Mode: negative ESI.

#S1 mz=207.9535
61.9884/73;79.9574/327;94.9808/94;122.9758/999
Reads as inorganic or metal-containing ion. Observed at 96 s. Collision energy 77.

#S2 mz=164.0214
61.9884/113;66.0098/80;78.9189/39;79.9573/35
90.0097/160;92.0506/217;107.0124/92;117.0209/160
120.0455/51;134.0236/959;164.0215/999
The ion is C5H2N5O2-. Observed at 95 s. Collision energy 77.

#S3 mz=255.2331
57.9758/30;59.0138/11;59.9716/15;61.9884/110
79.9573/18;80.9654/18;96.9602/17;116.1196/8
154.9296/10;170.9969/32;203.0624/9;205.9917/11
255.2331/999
The ion is C16H31O2-. Observed at 94 s. Collision energy 77.

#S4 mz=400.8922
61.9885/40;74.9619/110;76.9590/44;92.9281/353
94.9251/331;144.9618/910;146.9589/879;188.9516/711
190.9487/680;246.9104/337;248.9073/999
Reads as inorganic or metal-containing ion. Observed at 92 s. Collision energy 77.

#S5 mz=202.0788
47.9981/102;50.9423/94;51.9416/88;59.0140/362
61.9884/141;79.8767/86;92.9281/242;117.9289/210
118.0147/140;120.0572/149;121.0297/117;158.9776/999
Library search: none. Formula: undetermined. Observed at 93 s. Collision energy 77.

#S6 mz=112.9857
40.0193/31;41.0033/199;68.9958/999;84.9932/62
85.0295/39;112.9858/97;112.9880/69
Likely Trifluoroacetic acid, O=C(O)C(F)(F)F (C2HF3O2, [M-H]-). Observed at 93 s. Collision energy 77.
Assigned peaks: 112.9858 C2F3O2- (precursor); 68.9958 CF3- (loss of CO2)
Chance of each structure for C2HF3O2 [M-H]-: Trifluoroacetic acid, O=C(O)C(F)(F)F: 0.81; other: 0.19

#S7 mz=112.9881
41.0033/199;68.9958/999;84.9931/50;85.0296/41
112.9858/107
Ion C4HO4-, likely [M-H]- of C4H2O4; structure open. Observed at 94 s. Collision energy 77.

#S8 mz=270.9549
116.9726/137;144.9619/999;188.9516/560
Reads as inorganic or metal-containing ion. Observed at 97 s. Collision energy 77.

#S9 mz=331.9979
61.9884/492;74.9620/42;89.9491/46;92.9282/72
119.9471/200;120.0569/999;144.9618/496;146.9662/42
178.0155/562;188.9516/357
Reads as metal adduct ion. Observed at 93 s. Collision energy 77.

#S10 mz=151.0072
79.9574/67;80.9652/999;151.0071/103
Likely 3-oxobutane-1-sulfonic acid, CC(=O)CCS(=O)(=O)O (C4H8O4S, [M-H]-). Observed at 95 s. Collision energy 77.
Assigned peaks: 151.0071 C4H7O4S- (precursor); 80.9652 HO3S- (loss of C4H6O)
Chance of each structure for C4H8O4S [M-H]-: 3-oxobutane-1-sulfonic acid, CC(=O)CCS(=O)(=O)O: 0.76; other: 0.24

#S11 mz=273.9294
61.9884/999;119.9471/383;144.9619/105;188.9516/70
Reads as inorganic or metal-containing ion. Observed at 98 s. Collision energy 77.

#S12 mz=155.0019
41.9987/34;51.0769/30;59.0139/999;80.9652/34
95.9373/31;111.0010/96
Tentative composition C3H7O5S-. This scan alone may not settle the call. Observed at 95 s. Collision energy 77.
Assigned peaks: 59.0139 C2H3O2- (loss of CH4O3S)

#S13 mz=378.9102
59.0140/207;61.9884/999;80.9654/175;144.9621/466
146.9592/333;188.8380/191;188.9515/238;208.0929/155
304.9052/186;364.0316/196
Reads as inorganic or metal-containing ion. Observed at 94 s. Collision energy 77.

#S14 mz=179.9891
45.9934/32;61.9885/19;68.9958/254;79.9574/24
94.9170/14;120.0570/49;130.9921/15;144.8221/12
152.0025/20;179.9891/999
Tentatively N-(1,1,1,3,3,3-hexafluoropropan-2-ylidene)hydroxylamine, ON=C(C(F)(F)F)C(F)(F)F (C3HF6NO, [M-H]-). This scan alone may not settle the call. Observed at 96 s. Collision energy 77.
Assigned peaks: 179.9891 C3F6NO- (precursor); 130.9921 C3F5- (loss of FNO); 68.9958 CF3-
Chance of each structure for C3HF6NO [M-H]-: N-(1,1,1,3,3,3-hexafluoropropan-2-ylidene)hydroxylamine, ON=C(C(F)(F)F)C(F)(F)F: 0.68; other: 0.32

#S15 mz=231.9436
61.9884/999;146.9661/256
Reads as inorganic or metal-containing ion. Observed at 96 s. Collision energy 77.

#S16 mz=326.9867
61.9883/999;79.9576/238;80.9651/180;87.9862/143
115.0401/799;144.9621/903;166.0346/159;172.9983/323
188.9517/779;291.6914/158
Reads as inorganic or metal-containing ion. This scan alone may not settle the call. Observed at 95 s. Collision energy 77.

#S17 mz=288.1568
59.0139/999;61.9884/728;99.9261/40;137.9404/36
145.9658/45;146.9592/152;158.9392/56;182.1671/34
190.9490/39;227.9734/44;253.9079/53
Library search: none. Formula candidates: C12H22N3O5-, score 0.45. Fragments with one fitting formula: 59.0139 C2H3O2-. Observed at 95 s. Collision energy 77.

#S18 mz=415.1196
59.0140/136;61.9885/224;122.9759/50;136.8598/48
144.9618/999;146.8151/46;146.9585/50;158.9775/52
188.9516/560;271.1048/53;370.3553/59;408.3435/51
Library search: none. Formula candidates: C19H25Cl2N2O4-, score 0.61. If C19H25Cl2N2O4-: fragment formulas: 188.9516 C7H3Cl2O2-, 158.9775 C7H5Cl2-, 144.9618 C6H3Cl2-, 59.0140 C2H3O2-. Observed at 93 s. Collision energy 77.

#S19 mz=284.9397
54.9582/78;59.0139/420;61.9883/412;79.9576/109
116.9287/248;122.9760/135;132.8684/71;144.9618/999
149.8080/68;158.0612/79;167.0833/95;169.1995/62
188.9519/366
Reads as inorganic or metal-containing ion. Observed at 93 s. Collision energy 77.

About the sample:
Organism or sample type: Mus musculus
Mass spectrometer: Thermo orbitrap exploris 240
Preparation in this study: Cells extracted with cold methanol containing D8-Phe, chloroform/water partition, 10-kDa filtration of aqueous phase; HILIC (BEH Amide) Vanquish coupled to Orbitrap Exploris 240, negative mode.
Genotype: MBC knockout
Material: differentiated brown adipocytes
Time: 2 h
Treatment: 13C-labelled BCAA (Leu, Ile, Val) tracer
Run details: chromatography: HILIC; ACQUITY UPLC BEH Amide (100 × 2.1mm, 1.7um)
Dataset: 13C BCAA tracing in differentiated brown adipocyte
